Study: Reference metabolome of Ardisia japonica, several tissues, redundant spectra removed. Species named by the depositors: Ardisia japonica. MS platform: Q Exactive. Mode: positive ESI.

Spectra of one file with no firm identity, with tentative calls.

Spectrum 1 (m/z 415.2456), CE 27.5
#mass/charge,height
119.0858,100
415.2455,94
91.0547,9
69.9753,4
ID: Low-mass fragments fit 119.0858 C9H11+, 91.0547 C7H7+. Candidate ion formulas, none certain: C23H36NaO5+ (score 0.08, explains 57%).

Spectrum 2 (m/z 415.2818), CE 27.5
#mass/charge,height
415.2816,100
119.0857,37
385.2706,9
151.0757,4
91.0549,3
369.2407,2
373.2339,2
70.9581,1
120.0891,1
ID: C24H40NaO4+; most likely C24H40O4 as [M+Na]+. No structure assigned. Confidence 0.85.
Candidates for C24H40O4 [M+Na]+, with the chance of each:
  Deoxycholic acid, CC(CCC(=O)O)C1CCC2C3CCC4CC(O)CCC4(C)C3CC(O)C12C (0.43)
  something else (0.57)
Fragment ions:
  415.2816: precursor
  385.2706: C23H38NaO3+
  373.2339: C21H34NaO4+
  369.2407: C22H34NaO3+
  151.0757: C9H11O2+
  119.0857: C9H11+
  91.0549: C7H7+

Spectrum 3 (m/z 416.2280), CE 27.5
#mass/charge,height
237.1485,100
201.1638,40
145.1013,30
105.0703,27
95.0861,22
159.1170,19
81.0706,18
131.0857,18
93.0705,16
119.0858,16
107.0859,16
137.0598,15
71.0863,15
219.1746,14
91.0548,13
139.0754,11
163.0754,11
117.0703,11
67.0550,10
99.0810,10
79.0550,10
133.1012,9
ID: C20H34NO8+; most likely C20H30O8 as [M+NH4]+. No structure assigned. Confidence 0.81.
Fragment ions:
  237.1485: C14H21O3+
  219.1746: C15H23O+
  201.1638: C15H21+
  163.0754: C10H11O2+
  159.1170: C12H15+
  145.1013: C11H13+
  139.0754: C8H11O2+
  137.0598: C8H9O2+
  133.1012: C10H13+
  131.0857: C10H11+
  119.0858: C9H11+
  117.0703: C9H9+
  107.0859: C8H11+
  105.0703: C8H9+
  99.0810: C6H11O+
  95.0861: C7H11+
  93.0705: C7H9+
  91.0548: C7H7+
  81.0706: C6H9+
  79.0550: C6H7+
  71.0863: C5H11+
  67.0550: C5H7+
